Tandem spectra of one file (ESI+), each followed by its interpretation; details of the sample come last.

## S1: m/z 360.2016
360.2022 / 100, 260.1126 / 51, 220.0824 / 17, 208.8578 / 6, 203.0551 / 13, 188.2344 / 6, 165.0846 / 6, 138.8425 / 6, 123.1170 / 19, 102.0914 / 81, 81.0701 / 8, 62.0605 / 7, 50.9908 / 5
Ranked ion formulas (unconfirmed): C17H30NO7+ (64% of fragment height). If C17H30NO7+: main product ions: 260.1126 C11H18NO6+, 220.0824 C8H14NO6+, 203.0551 C8H11O6+, 123.1170 C9H15+, 81.0701 C6H9+. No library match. Observed at 0.8 min.

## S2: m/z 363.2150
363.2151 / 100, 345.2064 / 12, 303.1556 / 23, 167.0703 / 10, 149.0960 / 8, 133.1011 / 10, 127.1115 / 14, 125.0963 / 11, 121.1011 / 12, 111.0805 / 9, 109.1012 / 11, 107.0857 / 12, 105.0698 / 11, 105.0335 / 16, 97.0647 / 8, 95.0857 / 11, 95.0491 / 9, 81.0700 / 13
Small ions: 167.0703 C9H11O3+, 149.0960 C10H13O+, 133.1011 C10H13+, 127.1115 C8H15O+, 125.0963 C8H13O+, 121.1011 C9H13+, 111.0805 C7H11O+, 109.1012 C8H13+, 107.0857 C8H11+, 105.0698 C8H9+, 97.0647 C6H9O+, 95.0857 C7H11+, 95.0491 C6H7O+, 81.0700 C6H9+. Formula: undetermined. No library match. Observed at 3.8 min.

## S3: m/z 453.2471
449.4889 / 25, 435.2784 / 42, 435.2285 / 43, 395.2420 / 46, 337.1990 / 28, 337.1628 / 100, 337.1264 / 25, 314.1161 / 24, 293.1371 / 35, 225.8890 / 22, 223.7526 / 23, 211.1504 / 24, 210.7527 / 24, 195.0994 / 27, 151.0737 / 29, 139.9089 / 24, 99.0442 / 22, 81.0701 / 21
Small ions: 99.0442 C5H7O2+, 81.0701 C6H9+. Formula: undetermined. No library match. Observed at 3.2 min.

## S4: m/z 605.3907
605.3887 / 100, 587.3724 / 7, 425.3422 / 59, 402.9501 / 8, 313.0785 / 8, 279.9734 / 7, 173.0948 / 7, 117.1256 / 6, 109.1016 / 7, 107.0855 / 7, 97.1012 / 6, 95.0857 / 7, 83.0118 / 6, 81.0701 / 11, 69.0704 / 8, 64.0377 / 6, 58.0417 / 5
Small ions: 109.1016 C8H13+, 107.0855 C8H11+, 97.1012 C7H13+, 95.0857 C7H11+, 81.0701 C6H9+. Ranked ion formulas (unconfirmed): C32H53N4O7+ (67% of fragment height). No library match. Observed at 4.9 min.

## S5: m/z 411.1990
411.1978 / 100 (C19H32NaO8+ (precursor)), 393.1880 / 9 (C19H30NaO7+ (loss of H2O)), 360.9608 / 5, 351.1775 / 9 (C17H28NaO6+ (loss of C2H4O2)), 307.0572 / 5, 192.9743 / 6, 133.0853 / 7 (C6H13O3+), 115.0622 / 6, 103.0385 / 6 (C4H7O3+), 89.0595 / 14 (C4H9O2+), 87.0441 / 4 (C4H7O2+)
Tentative composition C19H32NaO8+. Observed at 2.4 min.

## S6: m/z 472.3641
454.3520 / 9 (C26H48NO5+ (loss of H2O)), 436.3417 / 7 (C26H46NO4+ (loss of 2 H2O)), 424.3410 / 4 (C25H46NO4+ (loss of CH4O2)), 172.0967 / 10 (C8H14NO3+), 154.0863 / 100 (C8H12NO2+), 142.0863 / 57 (C7H12NO2+), 136.0757 / 8 (C8H10NO+), 124.0757 / 13 (C7H10NO+), 108.0812 / 5 (C7H10N+), 94.0652 / 9 (C6H8N+), 82.0653 / 8 (C5H8N+), 81.0701 / 7 (C6H9+)
A weak lead: Cer 26:2;O5, C26H49NO6, [M+H]+. Observed at 5.4 min.

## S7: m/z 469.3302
469.3290 / 13 (C30H45O4+ (precursor)), 451.3206 / 7 (C30H43O3+ (loss of H2O)), 423.3244 / 13, 233.1537 / 100 (C15H21O2+), 215.1439 / 14 (C15H19O+), 189.1276 / 9 (C13H17O+), 149.1329 / 13 (C11H17+), 145.1007 / 6 (C11H13+), 139.0755 / 11 (C8H11O2+), 135.1168 / 7 (C10H15+), 133.1012 / 7 (C10H13+), 125.0595 / 7 (C7H9O2+), 121.1012 / 10 (C9H13+), 109.1012 / 11 (C8H13+), 107.0856 / 17 (C8H11+), 95.0856 / 8 (C7H11+), 83.0859 / 7 (C6H11+), 81.0702 / 8 (C6H9+)
Tentatively 3-oxoglycyrrhetinic acid, CC1(C(=O)O)CCC2(C)CCC3(C)C(=CC(=O)C4C5(C)CCC(=O)C(C)(C)C5CCC43C)C2C1 or a related isomer (C30H44O4, [M+H]+). Observed at 5.2 min.
Possible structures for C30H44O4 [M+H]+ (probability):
42% 3-oxoglycyrrhetinic acid, CC1(C(=O)O)CCC2(C)CCC3(C)C(=CC(=O)C4C5(C)CCC(=O)C(C)(C)C5CCC43C)C2C1
13% CC1(C(=O)O)CCC2(C)CCC3(C)C(=CC(=O)C4C5(C)CC6OC6C(C)(C)C5CCC43C)C2C1
7% Isoglabrolide, CC12CCC3(C)CCC4(C)C(=CC(=O)C5C6(C)CCC(O)C(C)(C)C6CCC54C)C3(C1)OC2=O
6% CC1CCC2(C(=O)O)CCC3(C)C(=CC(=O)C4C5(C)CC6OC6C(C)(C)C5CCC43C)C2C1C
6% Glabrolide, CC12CC(OC1=O)C1(C)CCC3(C)C(=CC(=O)C4C5(C)CCC(O)C(C)(C)C5CCC43C)C1C2
26% none of these

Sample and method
Organism or sample type: Homo sapiens
Acquired on: Q Exactive
Clinical group: Staphylococcus aureus device infection
Method: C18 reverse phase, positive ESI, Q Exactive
Extract: ethanol-water (1:1)
Treatment: bacteriophage therapy with antibiotics
Time: day 16
Material: skin swab
Project: Bacteriophage
